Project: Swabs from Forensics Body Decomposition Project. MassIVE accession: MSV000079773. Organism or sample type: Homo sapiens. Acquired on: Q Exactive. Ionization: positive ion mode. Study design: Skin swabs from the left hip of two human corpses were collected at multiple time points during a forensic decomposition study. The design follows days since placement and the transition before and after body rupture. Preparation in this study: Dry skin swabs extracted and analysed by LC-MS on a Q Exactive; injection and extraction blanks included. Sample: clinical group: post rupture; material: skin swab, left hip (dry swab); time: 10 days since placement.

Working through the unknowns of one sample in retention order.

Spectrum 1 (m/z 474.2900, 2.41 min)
87.0446 68 C4H7O2+
89.0602 100 C4H9O2+
103.0393 9 C4H7O3+
113.0599 10 C6H9O2+
131.0703 16 C6H11O3+
133.0859 67
175.0964 6 C8H15O4+
177.1121 22 C8H17O4+
371.2271 19 C16H35O9+ loss of C4H9NO2
459.2796 6
Result: Ion C20H44NO11+, likely [M+NH4]+ of C20H40O11; structure open. (p = 0.87).
Structure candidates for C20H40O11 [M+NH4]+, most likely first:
  O=C(O)CCCOCCOCCOCCOCCOCCOCCOCCOCCO (in silico) (7%)
  COC(=O)CCOCCOCCOCCOCCOCCOCCOCCOCCO (6%)
  none of these (87%)

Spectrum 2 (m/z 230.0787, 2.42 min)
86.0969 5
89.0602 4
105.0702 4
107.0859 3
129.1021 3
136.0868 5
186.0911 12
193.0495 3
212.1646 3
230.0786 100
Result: Ion formula probably C11H13NNaO3+.

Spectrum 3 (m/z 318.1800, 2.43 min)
86.0969 51 C5H12N+
89.0602 34
97.1015 64 C7H13+
125.0961 90 C8H13O+ loss of C9H11N3O2
132.0807 31 C9H10N+ loss of C8H14N2O3
144.0805 31 C10H10N+ loss of C7H14N2O3
159.0915 91 C10H11N2+ loss of C7H13NO3
188.0706 31 C11H10NO2+ loss of C6H14N2O
189.1119 100
301.1540 48 C17H21N2O3+ loss of NH3
Result: Ion C17H24N3O3+, likely [M+H]+ of C17H23N3O3; structure open. (p = 0.80).
Structure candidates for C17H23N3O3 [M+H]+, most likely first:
  tryptophylisoleucine, CCC(C)C(NC(=O)C(N)Cc1c[nH]c2ccccc12)C(=O)O (22%)
  CC(C)CC(NC(=O)C(N)Cc1c[nH]c2ccccc12)C(=O)O (14%)
  H-ile-trp-oh, CCC(C)C(N)C(=O)NC(Cc1c[nH]c2ccccc12)C(=O)O (5%)
  none of these (59%)

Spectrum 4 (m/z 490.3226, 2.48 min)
87.0445 10 C4H7O2+
89.0602 93 C4H9O2+
90.0634 5
103.0757 100 C5H11O2+ (*CCOCCOC)
104.0790 8
133.0859 66
147.1014 39 C7H15O3+ (*CCOCCOCCOC)
177.1119 21 C8H17O4+
271.1355 7
473.2956 14 C21H45O11+ loss of NH3
Result: Likely COCCOCCOCCOCCOCCOCCOCCOCCOCCOCCO (C21H44O11, [M+NH4]+). (p = 0.75).
Structure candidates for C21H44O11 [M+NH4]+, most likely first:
  COCCOCCOCCOCCOCCOCCOCCOCCOCCOCCO (75%)
  none of these (25%)

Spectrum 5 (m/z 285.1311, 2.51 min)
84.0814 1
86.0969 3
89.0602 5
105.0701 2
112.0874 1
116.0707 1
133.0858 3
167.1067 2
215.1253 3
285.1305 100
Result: Fragments with one fitting formula: 116.0707 C5H10NO2+, 105.0701 C8H9+, 89.0602 C4H9O2+, 86.0969 C5H12N+, 84.0814 C5H10N+.

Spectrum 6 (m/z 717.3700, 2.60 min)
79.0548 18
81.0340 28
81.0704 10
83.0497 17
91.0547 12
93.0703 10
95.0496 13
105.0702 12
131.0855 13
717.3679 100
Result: Formula candidates: C35H57O15+ (100% of fragment height). Fragments with one fitting formula: 131.0855 C10H11+, 105.0702 C8H9+, 95.0496 C6H7O+, 93.0703 C7H9+, 91.0547 C7H7+, 83.0497 C5H7O+, 81.0704 C6H9+, 81.0340 C5H5O+, 79.0548 C6H7+.

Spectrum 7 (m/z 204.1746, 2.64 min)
103.0544 1
105.0701 1 C8H9+ loss of C6H13N
120.0810 1 C8H10N+ loss of C6H12
131.0491 7
148.1119 17 C10H14N+ loss of C4H8
149.1154 2
204.1745 100 C14H22N+ precursor
Result: Ion formula probably C14H22N+. (p = 0.89)

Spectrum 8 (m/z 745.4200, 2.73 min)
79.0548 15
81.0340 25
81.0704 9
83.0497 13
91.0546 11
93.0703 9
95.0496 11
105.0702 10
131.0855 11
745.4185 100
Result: Formula candidates: C34H65O17+ (100% of fragment height). Fragments with one fitting formula: 131.0855 C10H11+, 105.0702 C8H9+, 95.0496 C6H7O+, 93.0703 C7H9+, 91.0546 C7H7+, 83.0497 C5H7O+, 81.0704 C6H9+, 81.0340 C5H5O+, 79.0548 C6H7+.
